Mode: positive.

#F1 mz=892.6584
VERY STRONG, >70%: [89.0602 [C4H9O2+]]
STRONG, 30-70%: [133.0860 [C6H13O3+]]
MEDIUM, 10-30%: [85.1017 [C6H13+] 87.0446 [C4H7O2+] 117.0912 [C6H13O2+] 177.1122 [C8H17O4+]]
WEAK, <10%: [83.0869 97.1017 [C7H13+] 131.0703 [C6H11O3+] 447.3465 [C28H47O4+]]
-> [M+NH4]+ of C44H90O16; a weak lead is CCCCCCCCCCCCCCOCCOCCOCCOCCOCCOCCOCCOCCOCCOCCOCCOCCOCCOCCOCCO or something close to it. RT = 5.7 min.
Ranked candidates for C44H90O16 [M+NH4]+: 33% CCCCCCCCCCCCCCOCCOCCOCCOCCOCCOCCOCCOCCOCCOCCOCCOCCOCCOCCOCCO; 67% something else

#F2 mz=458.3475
VERY STRONG, >70%: [187.0965 [C9H15O4+] 311.2578 [C19H35O3+ loss of C6H13NO3]]
MEDIUM, 10-30%: [81.0705 [C6H9+] 85.0653 [C5H9O+] 95.0860 [C7H11+] 113.0600 [C6H9O2+] 121.1014 312.2611 423.3101 [C25H43O5+ loss of H2O + NH3] 458.3533 [C25H48NO6+ (precursor)]]
-> Likely formula C25H44O6 ([M+NH4]+, ion C25H48NO6+). A better scan would help confirm this. RT = 5.7 min.
Ranked candidates for C25H44O6 [M+NH4]+: 11% CCCCCCC(C)(C)c1ccc(OCCOCCOCCOCCOCCO)cc1; 9% CCCCCCCCCc1ccc(OCCOCCOCCOCCOCCO)cc1; 80% something else

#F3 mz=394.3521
VERY STRONG, >70%: [89.0602]
STRONG, 30-70%: [133.0859 195.1226 [C8H19O5+ loss of C13H29N] 377.3257 [C21H45O5+ loss of NH3]]
MEDIUM, 10-30%: [81.0704 [C6H9+] 85.1017 [C6H13+] 95.0860 [C7H11+] 145.1011 [C11H13+] 159.1168 [C12H15+] 177.1124]
-> Likely formula C21H44O5 ([M+NH4]+, ion C21H48NO5+). Class: Organooxygen compounds. RT = 5.8 min.
Ranked candidates for C21H44O5 [M+NH4]+: 30% 2-[2-[2-(2-tridecoxyethoxy)ethoxy]ethoxy]ethanol, CCCCCCCCCCCCCOCCOCCOCCOCCO; 5% 2-[2-[2-[2-(11-methyldodecoxy)ethoxy]ethoxy]ethoxy]ethanol, CC(C)CCCCCCCCCCOCCOCCOCCOCCO; 65% something else

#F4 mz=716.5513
VERY STRONG, >70%: [89.0602 [C4H9O2+]]
STRONG, 30-70%: [133.0859 [C6H13O3+]]
MEDIUM, 10-30%: [85.1017 [C6H13+] 87.0446 [C4H7O2+] 177.1120 [C8H17O4+]]
WEAK, <10%: [83.0861 [C6H11+] 90.0634 97.1016 [C7H13+] 117.0912 [C6H13O2+] 619.4388]
-> Likely formula C36H74O12 ([M+NH4]+, ion C36H78NO12+). Class: Organooxygen compounds. RT = 5.8 min.
Ranked candidates for C36H74O12 [M+NH4]+: 46% CCCCCCCCCCCCCCOCCOCCOCCOCCOCCOCCOCCOCCOCCOCCOCCO; 54% something else

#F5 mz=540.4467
VERY STRONG, >70%: [89.0602]
STRONG, 30-70%: [133.0859]
MEDIUM, 10-30%: [85.1017 [C6H13+] 177.1120 523.4199 [C28H59O8+ loss of NH3]]
WEAK, <10%: [90.0635 97.1015 [C7H13+] 285.2785 [C18H37O2+] 327.2009 [C14H31O8+] 524.4237]
-> [M+NH4]+ of C28H58O8; a weak lead is CCCCCCCCCCCCCCOCCOCCOCCOCCOCCOCCOCCO or something close to it. Class: Organooxygen compounds. RT = 5.8 min.
Ranked candidates for C28H58O8 [M+NH4]+: 53% CCCCCCCCCCCCCCOCCOCCOCCOCCOCCOCCOCCO; 47% something else

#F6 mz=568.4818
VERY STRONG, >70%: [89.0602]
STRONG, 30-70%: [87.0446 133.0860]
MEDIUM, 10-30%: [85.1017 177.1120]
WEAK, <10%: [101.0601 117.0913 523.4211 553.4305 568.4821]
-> Low-mass fragments fit 133.0860 C6H13O3+, 117.0913 C6H13O2+, 101.0601 C5H9O2+, 89.0602 C4H9O2+, 87.0446 C4H7O2+, 85.1017 C6H13+. Often a marker: 133.0860 (polyethylene glycol unit), 89.0602 (polyethylene glycol unit); isomers are possible. RT = 5.8 min

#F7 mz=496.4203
VERY STRONG, >70%: [89.0602]
STRONG, 30-70%: [133.0859]
MEDIUM, 10-30%: [85.1017 [C6H13+] 177.1120 283.1748 [C12H27O7+] 479.3938 [C26H55O7+ loss of NH3]]
WEAK, <10%: [90.0635 134.0893 285.2786 480.3971]
-> [M+NH4]+ of C26H54O7; a weak lead is 3,6,9,12,15,18-Hexaoxadotriacontan-1-ol, CCCCCCCCCCCCCCOCCOCCOCCOCCOCCOCCO or something close to it. Class: Organooxygen compounds. RT = 5.8 min.
Ranked candidates for C26H54O7 [M+NH4]+: 59% 3,6,9,12,15,18-Hexaoxadotriacontan-1-ol, CCCCCCCCCCCCCCOCCOCCOCCOCCOCCOCCO; 41% something else

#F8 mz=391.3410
VERY STRONG, >70%: [89.0602]
STRONG, 30-70%: [133.0860 149.0233]
MEDIUM, 10-30%: [85.1017 [C6H13+] 195.1226 [C8H19O5+ loss of C14H28]]
WEAK, <10%: [90.0635 107.0705 [C4H11O3+] 151.0964 [C6H15O4+] 177.1120 391.3416 [C22H47O5+ (precursor)]]
-> [M+H]+ of C22H46O5; probably 2-[2-[2-(2-tetradecoxyethoxy)ethoxy]ethoxy]ethanol, CCCCCCCCCCCCCCOCCOCCOCCOCCO or a near isomer. Class: Organooxygen compounds. RT = 5.8 min.
Ranked candidates for C22H46O5 [M+H]+: 70% 2-[2-[2-(2-tetradecoxyethoxy)ethoxy]ethoxy]ethanol, CCCCCCCCCCCCCCOCCOCCOCCOCCO; 30% something else

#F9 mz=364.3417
VERY STRONG, >70%: [89.0602 151.0965 [C6H15O4+]]
MEDIUM, 10-30%: [85.1017 [C6H13+] 133.0860 347.3153 [C20H43O4+ loss of NH3]]
WEAK, <10%: [90.0635 107.0706 [C4H11O3+] 152.0997 348.3189]
-> [M+NH4]+ of C20H42O4; a weak lead is 2-[2-(2-tetradecoxyethoxy)ethoxy]ethanol, CCCCCCCCCCCCCCOCCOCCOCCO or something close to it. Class: Organooxygen compounds. RT = 5.8 min.
Ranked candidates for C20H42O4 [M+NH4]+: 61% 2-[2-(2-tetradecoxyethoxy)ethoxy]ethanol, CCCCCCCCCCCCCCOCCOCCOCCO; 39% something else

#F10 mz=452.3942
VERY STRONG, >70%: [89.0602]
STRONG, 30-70%: [133.0859]
MEDIUM, 10-30%: [85.1017 [C6H13+] 177.1121 239.1486 [C10H23O6+] 435.3681 [C24H51O6+ loss of NH3]]
WEAK, <10%: [90.0634 97.1016 [C7H13+] 151.0964 [C6H15O4+] 436.3715]
-> [M+NH4]+ of C24H50O6; a weak lead is CCCCCCCCCCCCCCOCCOCCOCCOCCOCCO or something close to it. Class: Organooxygen compounds. RT = 5.8 min.
Ranked candidates for C24H50O6 [M+NH4]+: 55% CCCCCCCCCCCCCCOCCOCCOCCOCCOCCO; 45% something else

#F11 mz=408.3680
VERY STRONG, >70%: [89.0602]
STRONG, 30-70%: [133.0860 195.1226 [C8H19O5+] 391.3415 [C22H47O5+ loss of NH3]]
MEDIUM, 10-30%: [85.1017 [C6H13+] 177.1120 392.3452]
WEAK, <10%: [107.0706 [C4H11O3+] 151.0965 [C6H15O4+] 196.1259]
-> [M+NH4]+ of C22H46O5; a weak lead is 2-[2-[2-(2-tetradecoxyethoxy)ethoxy]ethoxy]ethanol, CCCCCCCCCCCCCCOCCOCCOCCOCCO or something close to it. Class: Organooxygen compounds. RT = 5.8 min.
Ranked candidates for C22H46O5 [M+NH4]+: 69% 2-[2-[2-(2-tetradecoxyethoxy)ethoxy]ethoxy]ethanol, CCCCCCCCCCCCCCOCCOCCOCCOCCO; 31% something else

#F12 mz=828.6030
VERY STRONG, >70%: [309.2783 [C20H37O2+]]
MEDIUM, 10-30%: [89.0602 [C4H9O2+] 133.0859 [C6H13O3+] 310.2816]
WEAK, <10%: [81.0705 83.0860 87.0446 95.0859 [C7H11+] 177.1120 [C8H17O4+]]
-> [M+NH4]+ of C42H82O14; a weak lead is CCCCCCCCC=CCCCCCCCC(=O)OCCOCCOCCOCCOCCOCCOCCOCCOCCOCCOCCOCCO or something close to it. RT = 5.8 min.
Ranked candidates for C42H82O14 [M+NH4]+: 68% CCCCCCCCC=CCCCCCCCC(=O)OCCOCCOCCOCCOCCOCCOCCOCCOCCOCCOCCOCCO; 32% something else

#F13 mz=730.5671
VERY STRONG, >70%: [89.0602 [C4H9O2+]]
STRONG, 30-70%: [133.0859 [C6H13O3+]]
MEDIUM, 10-30%: [85.1017 [C6H13+] 177.1120 [C8H17O4+]]
WEAK, <10%: [87.0445 [C4H7O2+] 90.0635 97.1015 [C7H13+] 117.0912 [C6H13O2+] 134.0893 299.2939 [C19H39O2+]]
-> [M+NH4]+ of C37H76O12; a weak lead is CCCCCCCCCCCCCCCOCCOCCOCCOCCOCCOCCOCCOCCOCCOCCOCCO or something close to it. Class: Organooxygen compounds. RT = 5.8 min.
Ranked candidates for C37H76O12 [M+NH4]+: 41% CCCCCCCCCCCCCCCOCCOCCOCCOCCOCCOCCOCCOCCOCCOCCOCCO; 59% something else

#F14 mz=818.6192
VERY STRONG, >70%: [89.0602 [C4H9O2+]]
STRONG, 30-70%: [133.0860 [C6H13O3+]]
MEDIUM, 10-30%: [85.1017 [C6H13+] 87.0446 [C4H7O2+] 117.0912 [C6H13O2+] 177.1120 [C8H17O4+]]
WEAK, <10%: [83.0861 [C6H11+] 90.0635 97.1016 [C7H13+] 299.2940 [C19H39O2+]]
-> [M+NH4]+ of C41H84O14; a weak lead is CCCCCCCCCCCCCCCOCCOCCOCCOCCOCCOCCOCCOCCOCCOCCOCCOCCOCCO or something close to it. RT = 5.9 min.
Ranked candidates for C41H84O14 [M+NH4]+: 50% CCCCCCCCCCCCCCCOCCOCCOCCOCCOCCOCCOCCOCCOCCOCCOCCOCCOCCO; 50% something else

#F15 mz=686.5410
VERY STRONG, >70%: [89.0602 [C4H9O2+]]
STRONG, 30-70%: [133.0859 [C6H13O3+]]
MEDIUM, 10-30%: [85.1017 [C6H13+] 177.1120 [C8H17O4+]]
WEAK, <10%: [87.0446 [C4H7O2+] 90.0635 97.1016 [C7H13+] 117.0912 [C6H13O2+] 299.2942 [C19H39O2+] 669.5146 [C35H73O11+ loss of NH3]]
-> [M+NH4]+ of C35H72O11; a weak lead is CCCCCCCCCCCCCCCOCCOCCOCCOCCOCCOCCOCCOCCOCCOCCO or something close to it. Class: Organooxygen compounds. RT = 5.9 min.
Ranked candidates for C35H72O11 [M+NH4]+: 40% CCCCCCCCCCCCCCCOCCOCCOCCOCCOCCOCCOCCOCCOCCOCCO; 60% something else

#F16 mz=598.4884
VERY STRONG, >70%: [89.0602]
STRONG, 30-70%: [133.0860]
MEDIUM, 10-30%: [85.1017 [C6H13+] 177.1120]
WEAK, <10%: [83.0861 [C6H11+] 87.0446 [C4H7O2+] 97.1016 [C7H13+] 117.0912 [C6H13O2+] 371.2272 [C16H35O9+] 581.4620 [C31H65O9+ loss of NH3]]
-> [M+NH4]+ of C31H64O9; a weak lead is CCCCCCCCCCCCCCCOCCOCCOCCOCCOCCOCCOCCOCCO or something close to it. Class: Organooxygen compounds. RT = 5.9 min.
Ranked candidates for C31H64O9 [M+NH4]+: 68% CCCCCCCCCCCCCCCOCCOCCOCCOCCOCCOCCOCCOCCO; 32% something else

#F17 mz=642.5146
VERY STRONG, >70%: [89.0602 [C4H9O2+]]
STRONG, 30-70%: [133.0859 [C6H13O3+]]
MEDIUM, 10-30%: [85.1017 [C6H13+] 177.1120 [C8H17O4+]]
WEAK, <10%: [87.0445 [C4H7O2+] 90.0635 97.1015 [C7H13+] 117.0912 [C6H13O2+] 299.2939 [C19H39O2+] 625.4880 [C33H69O10+ loss of NH3]]
-> [M+NH4]+ of C33H68O10; a weak lead is CCCCCCCCCCCCCCCOCCOCCOCCOCCOCCOCCOCCOCCOCCO or something close to it. Class: Organooxygen compounds. RT = 5.9 min.
Ranked candidates for C33H68O10 [M+NH4]+: 52% CCCCCCCCCCCCCCCOCCOCCOCCOCCOCCOCCOCCOCCOCCO; 48% something else

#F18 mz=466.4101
VERY STRONG, >70%: [89.0602]
STRONG, 30-70%: [133.0860 239.1487 [C10H23O6+]]
MEDIUM, 10-30%: [85.1017 [C6H13+] 177.1120 449.3834 [C25H53O6+ loss of NH3]]
WEAK, <10%: [90.0635 151.0964 [C6H15O4+] 240.1522 450.3868]
-> [M+NH4]+ of C25H52O6; a weak lead is CCCCCCCCCCCCCCCOCCOCCOCCOCCOCCO or something close to it. Class: Organooxygen compounds. RT = 5.9 min.
Ranked candidates for C25H52O6 [M+NH4]+: 54% CCCCCCCCCCCCCCCOCCOCCOCCOCCOCCO; 46% something else

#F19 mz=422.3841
VERY STRONG, >70%: [89.0602]
STRONG, 30-70%: [133.0860 195.1226 [C8H19O5+]]
MEDIUM, 10-30%: [85.1017 [C6H13+] 405.3572 [C23H49O5+ loss of NH3]]
WEAK, <10%: [107.0706 [C4H11O3+] 151.0965 [C6H15O4+] 177.1120 180.9895 406.3604]
-> [M+NH4]+ of C23H48O5; a weak lead is 2-[2-[2-(2-pentadecoxyethoxy)ethoxy]ethoxy]ethanol, CCCCCCCCCCCCCCCOCCOCCOCCOCCO or something close to it. Class: Organooxygen compounds. RT = 5.9 min.
Ranked candidates for C23H48O5 [M+NH4]+: 53% 2-[2-[2-(2-pentadecoxyethoxy)ethoxy]ethoxy]ethanol, CCCCCCCCCCCCCCCOCCOCCOCCOCCO; 47% something else

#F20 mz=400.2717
VERY STRONG, >70%: [107.0706 [C4H11O3+]]
STRONG, 30-70%: [89.0602 [C4H9O2+]]
MEDIUM, 10-30%: [303.2894 [C18H39O3+ loss of H3NO3S]]
WEAK, <10%: [85.1018 [C6H13+] 95.0868 108.0751 109.1026 187.0298 304.2928]
-> [M+NH4]+ of C18H38O6S; a weak lead is 2-(2-tetradecoxyethoxy)ethyl hydrogen sulfate, CCCCCCCCCCCCCCOCCOCCOS(=O)(=O)O or something close to it. Class: Organic sulfuric acids and derivatives. RT = 5.9 min.
Ranked candidates for C18H38O6S [M+NH4]+: 61% 2-(2-tetradecoxyethoxy)ethyl hydrogen sulfate, CCCCCCCCCCCCCCOCCOCCOS(=O)(=O)O; 39% something else

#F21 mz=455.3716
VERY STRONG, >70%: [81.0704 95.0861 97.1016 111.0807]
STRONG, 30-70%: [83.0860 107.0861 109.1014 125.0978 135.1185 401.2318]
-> Best ion formula, uncertain: C27H51O5+. This ion alone may not settle the call. RT = 5.9 min

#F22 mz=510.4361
VERY STRONG, >70%: [89.0602]
STRONG, 30-70%: [133.0859]
MEDIUM, 10-30%: [85.1017 [C6H13+] 177.1120 283.1747 [C12H27O7+] 493.4095 [C27H57O7+ loss of NH3]]
WEAK, <10%: [90.0635 97.1015 [C7H13+] 299.2941 494.4128]
-> [M+NH4]+ of C27H56O7; a weak lead is CCCCCCCCCCCCCCCOCCOCCOCCOCCOCCOCCO or something close to it. Class: Organooxygen compounds. RT = 5.9 min.
Ranked candidates for C27H56O7 [M+NH4]+: 51% CCCCCCCCCCCCCCCOCCOCCOCCOCCOCCOCCO; 49% something else

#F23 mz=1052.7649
VERY STRONG, >70%: [89.0602 [C4H9O2+]]
STRONG, 30-70%: [133.0860 [C6H13O3+]]
MEDIUM, 10-30%: [85.1017 [C6H13+] 87.0446 [C4H7O2+] 117.0912 [C6H13O2+] 177.1120 [C8H17O4+]]
WEAK, <10%: [83.0861 [C6H11+] 97.1016 [C7H13+] 111.1172 [C8H15+] 131.0703 [C6H11O3+]]
-> [M+NH4]+ of C52H106O19; a weak lead is CCCCCCCCCCCCCCCCOCCOCCOCCOCCOCCOCCOCCOCCOCCOCCOCCOCCOCCOCCOCCOCCOCCOCCO or something close to it. Class: Organooxygen compounds. RT = 5.9 min.
Ranked candidates for C52H106O19 [M+NH4]+: 68% CCCCCCCCCCCCCCCCOCCOCCOCCOCCOCCOCCOCCOCCOCCOCCOCCOCCOCCOCCOCCOCCOCCOCCO; 32% something else

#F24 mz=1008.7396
VERY STRONG, >70%: [89.0602 [C4H9O2+]]
STRONG, 30-70%: [133.0859 [C6H13O3+]]
MEDIUM, 10-30%: [85.1017 [C6H13+] 87.0446 [C4H7O2+] 117.0912 [C6H13O2+] 177.1120 [C8H17O4+]]
WEAK, <10%: [83.0862 [C6H11+] 90.0635 97.1016 [C7H13+] 131.0703 [C6H11O3+]]
-> [M+NH4]+ of C50H102O18; a weak lead is CCCCCCCCCCCCCCCCOCCOCCOCCOCCOCCOCCOCCOCCOCCOCCOCCOCCOCCOCCOCCOCCOCCO or something close to it. RT = 5.9 min.
Ranked candidates for C50H102O18 [M+NH4]+: 56% CCCCCCCCCCCCCCCCOCCOCCOCCOCCOCCOCCOCCOCCOCCOCCOCCOCCOCCOCCOCCOCCOCCO; 44% something else

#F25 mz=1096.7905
VERY STRONG, >70%: [89.0602 [C4H9O2+]]
STRONG, 30-70%: [133.0860 [C6H13O3+]]
MEDIUM, 10-30%: [85.1017 [C6H13+] 87.0445 [C4H7O2+] 117.0912 [C6H13O2+] 177.1121 [C8H17O4+]]
WEAK, <10%: [83.0861 [C6H11+] 97.1015 [C7H13+] 131.0703 [C6H11O3+] 313.3100 [C20H41O2+]]
-> [M+NH4]+ of C54H110O20; a weak lead is CCCCCCCCCCCCCCCCOCCOCCOCCOCCOCCOCCOCCOCCOCCOCCOCCOCCOCCOCCOCCOCCOCCOCCOCCO or something close to it. RT = 5.9 min.
Ranked candidates for C54H110O20 [M+NH4]+: 36% CCCCCCCCCCCCCCCCOCCOCCOCCOCCOCCOCCOCCOCCOCCOCCOCCOCCOCCOCCOCCOCCOCCOCCOCCO; 64% something else

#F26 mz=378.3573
VERY STRONG, >70%: [89.0602 151.0964 [C6H15O4+]]
MEDIUM, 10-30%: [85.1017 [C6H13+] 133.0859 361.3315 [C21H45O4+ loss of NH3]]
WEAK, <10%: [90.0644 95.0868 107.0716 152.1020]
-> [M+NH4]+ of C21H44O4; a weak lead is 2-[2-(2-pentadecoxyethoxy)ethoxy]ethanol, CCCCCCCCCCCCCCCOCCOCCOCCO or something close to it. Class: Organooxygen compounds. RT = 5.9 min.
Ranked candidates for C21H44O4 [M+NH4]+: 65% 2-[2-(2-pentadecoxyethoxy)ethoxy]ethanol, CCCCCCCCCCCCCCCOCCOCCOCCO; 35% something else

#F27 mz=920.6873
VERY STRONG, >70%: [89.0602 [C4H9O2+]]
STRONG, 30-70%: [133.0860 [C6H13O3+]]
MEDIUM, 10-30%: [85.1017 [C6H13+] 87.0446 [C4H7O2+] 117.0912 [C6H13O2+] 177.1120 [C8H17O4+]]
WEAK, <10%: [83.0861 [C6H11+] 97.1016 [C7H13+] 131.0704 [C6H11O3+] 313.3097 [C20H41O2+]]
-> [M+NH4]+ of C46H94O16; a weak lead is CCCCCCCCCCCCCCCCOCCOCCOCCOCCOCCOCCOCCOCCOCCOCCOCCOCCOCCOCCOCCO or something close to it. Class: Organooxygen compounds. RT = 5.9 min.
Ranked candidates for C46H94O16 [M+NH4]+: 37% CCCCCCCCCCCCCCCCOCCOCCOCCOCCOCCOCCOCCOCCOCCOCCOCCOCCOCCOCCOCCO; 63% something else

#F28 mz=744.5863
VERY STRONG, >70%: [89.0602 [C4H9O2+]]
STRONG, 30-70%: [133.0860 [C6H13O3+]]
MEDIUM, 10-30%: [85.1017 [C6H13+] 87.0446 [C4H7O2+] 117.0912 [C6H13O2+] 177.1120 [C8H17O4+]]
WEAK, <10%: [83.0861 [C6H11+] 90.0636 97.1016 [C7H13+] 313.3096 [C20H41O2+]]
-> [M+NH4]+ of C38H78O12; a weak lead is CCCCCCCCCCCCCCCCOCCOCCOCCOCCOCCOCCOCCOCCOCCOCCOCCO or something close to it. Class: Organooxygen compounds. RT = 6.0 min.
Ranked candidates for C38H78O12 [M+NH4]+: 62% CCCCCCCCCCCCCCCCOCCOCCOCCOCCOCCOCCOCCOCCOCCOCCOCCO; 38% something else

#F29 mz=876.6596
VERY STRONG, >70%: [89.0602 [C4H9O2+] 577.5184]
STRONG, 30-70%: [95.0859 [C7H11+] 133.0859 [C6H13O3+] 578.5217 603.5341]
MEDIUM, 10-30%: [81.0704 [C6H9+] 83.0861 [C6H11+] 85.1017 [C6H13+] 604.5374]
-> The ion is C44H94NO15+. Class: Organooxygen compounds. A better scan would help confirm this. RT = 6.0 min

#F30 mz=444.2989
VERY STRONG, >70%: [89.0602 [C4H9O2+] 151.0964 [C6H15O4+]]
STRONG, 30-70%: [133.0860 [C6H13O3+] 347.3152 [C20H43O4+ loss of H3NO3S]]
MEDIUM, 10-30%: [85.1017 [C6H13+] 348.3186]
WEAK, <10%: [90.0635 97.1015 107.0706 [C4H11O3+] 152.0999]
-> [M+NH4]+ of C20H42O7S; probably 2-[2-(2-tetradecoxyethoxy)ethoxy]ethyl hydrogen sulfate, CCCCCCCCCCCCCCOCCOCCOCCOS(=O)(=O)O or a near isomer. Class: Organic sulfuric acids and derivatives. RT = 6.0 min.
Ranked candidates for C20H42O7S [M+NH4]+: 72% 2-[2-(2-tetradecoxyethoxy)ethoxy]ethyl hydrogen sulfate, CCCCCCCCCCCCCCOCCOCCOCCOS(=O)(=O)O; 28% something else

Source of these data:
Listed for the study as a whole: Homo sapiens, environmental samples
Acquired on: Orbitrap (Q-Exactive)
Preparation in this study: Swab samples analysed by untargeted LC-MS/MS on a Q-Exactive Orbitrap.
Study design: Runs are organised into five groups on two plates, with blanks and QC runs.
Material: swab
Accession: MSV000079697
